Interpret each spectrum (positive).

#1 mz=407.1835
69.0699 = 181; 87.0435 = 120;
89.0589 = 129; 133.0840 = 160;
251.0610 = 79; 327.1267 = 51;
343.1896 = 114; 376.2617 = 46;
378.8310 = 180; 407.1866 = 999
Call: Fragments with one fitting formula: 89.0589 C4H9O2+, 87.0435 C4H7O2+, 69.0699 C5H9+. Possible markers: 89.0589 (polyethylene glycol unit). Elutes at 2.9 min.

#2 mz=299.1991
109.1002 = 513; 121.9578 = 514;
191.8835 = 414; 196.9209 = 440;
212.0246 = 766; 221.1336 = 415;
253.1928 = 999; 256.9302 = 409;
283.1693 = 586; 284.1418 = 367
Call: Best ion formula, uncertain: C20H27O2+. This scan alone may not settle the call. Some main peaks are unassigned, so the spectrum may be mixed. Elutes at 3.4 min.

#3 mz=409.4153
58.0655 = 213 C3H8N+; 84.0808 = 999 C5H10N+;
123.1162 = 486 C9H15+; 229.1574 = 231;
292.8892 = 181; 336.2884 = 158;
336.3279 = 197 C22H42NO+; 369.2028 = 165;
393.3906 = 225; 409.4153 = 664 C26H53N2O+ (precursor)
Call: Best ion formula, uncertain: C26H53N2O+. Estimated probability 0.59. Elutes at 3.4 min.

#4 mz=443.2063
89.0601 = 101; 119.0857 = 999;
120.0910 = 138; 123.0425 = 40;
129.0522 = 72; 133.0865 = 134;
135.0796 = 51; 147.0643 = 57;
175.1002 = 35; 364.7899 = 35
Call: Fragments with one fitting formula: 133.0865 C6H13O3+, 119.0857 C9H11+, 89.0601 C4H9O2+. Elutes at 2.3 min.

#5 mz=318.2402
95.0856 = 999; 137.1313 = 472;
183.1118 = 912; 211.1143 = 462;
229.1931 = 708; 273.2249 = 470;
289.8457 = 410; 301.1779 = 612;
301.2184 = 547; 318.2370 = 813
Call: Fragments with one fitting formula: 95.0856 C7H11+. Elutes at 2.6 min.

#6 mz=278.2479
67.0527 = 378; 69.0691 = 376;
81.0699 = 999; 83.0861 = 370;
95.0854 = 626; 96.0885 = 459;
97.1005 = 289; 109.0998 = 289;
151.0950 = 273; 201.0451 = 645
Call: Best ion formula, uncertain: C18H32NO+. Elutes at 5.0 min.

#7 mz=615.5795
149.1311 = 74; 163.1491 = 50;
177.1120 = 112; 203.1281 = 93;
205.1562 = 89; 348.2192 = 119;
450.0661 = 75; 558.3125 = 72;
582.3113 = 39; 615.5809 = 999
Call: Best ion formula, uncertain: C38H76N2NaO2+. Another ion of the same compound would help confirm this. Elutes at 14.3 min.

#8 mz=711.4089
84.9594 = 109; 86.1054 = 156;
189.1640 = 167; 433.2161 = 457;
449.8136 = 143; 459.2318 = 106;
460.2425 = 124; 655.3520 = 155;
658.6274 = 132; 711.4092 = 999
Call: Unassigned. Elutes at 4.6 min.

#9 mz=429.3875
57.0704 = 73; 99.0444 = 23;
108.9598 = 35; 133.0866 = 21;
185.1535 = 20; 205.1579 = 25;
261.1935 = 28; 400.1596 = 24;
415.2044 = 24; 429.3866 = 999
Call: Fragments with one fitting formula: 133.0866 C6H13O3+, 99.0444 C5H7O2+, 57.0704 C4H9+. Possible markers: 133.0866 (polyethylene glycol unit). Elutes at 7.4 min.

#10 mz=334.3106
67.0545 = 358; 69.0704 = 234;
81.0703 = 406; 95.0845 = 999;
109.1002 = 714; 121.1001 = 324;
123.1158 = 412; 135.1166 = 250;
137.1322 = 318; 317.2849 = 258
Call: Ion formula C22H40NO+; adduct and structure open. Elutes at 7.1 min.

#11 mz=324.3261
57.0701 = 860 C4H9+; 69.0701 = 797 C5H9+;
71.0851 = 501 C5H11+; 83.0854 = 999 C6H11+;
85.1014 = 221 C6H13+; 97.1008 = 469 C7H13+;
109.1008 = 237 C8H13+; 111.1164 = 308 C8H15+;
123.1169 = 271 C9H15+; 135.1165 = 322 C10H15+
Call: Probably FA 21:1 amide, C21H41NO, as [M+H]+. Estimated probability 0.73. Elutes at 8.2 min.

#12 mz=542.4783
56.0495 = 107 C3H6N+; 71.0849 = 96 C5H11+;
89.0597 = 106; 133.0879 = 82;
136.1194 = 50; 141.0878 = 105;
177.1107 = 104; 181.1208 = 53;
314.2682 = 648 C18H36NO3+; 542.4779 = 999 C32H64NO5+ (precursor)
Call: Likely formula C32H63NO5 ([M+H]+, ion C32H64NO5+). This scan alone may not settle the call. Estimated probability 0.82. Elutes at 6.9 min.

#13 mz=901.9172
111.1160 = 18; 158.1900 = 102 C10H24N+;
159.1919 = 21; 186.2219 = 54 C12H28N+;
240.2677 = 35; 268.2978 = 65;
269.3033 = 22; 451.4619 = 999 C29H59N2O+;
452.4655 = 322; 453.4684 = 26
Call: Likely formula C29H58N2O ([2M+H]+, ion C58H117N4O2+). Another ion of the same compound would help confirm this. Estimated probability 0.81. Elutes at 10.8 min.

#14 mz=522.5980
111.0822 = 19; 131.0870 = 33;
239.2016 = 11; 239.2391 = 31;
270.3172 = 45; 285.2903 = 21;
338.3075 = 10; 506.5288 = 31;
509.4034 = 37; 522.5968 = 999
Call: Best ion formula, uncertain: C36H76N+. Elutes at 12.2 min.

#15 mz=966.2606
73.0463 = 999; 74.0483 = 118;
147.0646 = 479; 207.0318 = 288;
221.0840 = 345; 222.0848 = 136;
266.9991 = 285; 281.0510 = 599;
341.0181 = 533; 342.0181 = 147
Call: Reads as siloxane background ion. Estimated probability 0.95. Elutes at 12.6 min.

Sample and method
Sample origin: Tunicata
Acquired on: 6545 Q-TOF LC/MS
Preparation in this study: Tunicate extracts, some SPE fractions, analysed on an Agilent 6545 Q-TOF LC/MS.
Sample metadata: method: Agilent 6545 Q-TOF LC/MS; material: tunicate
Study: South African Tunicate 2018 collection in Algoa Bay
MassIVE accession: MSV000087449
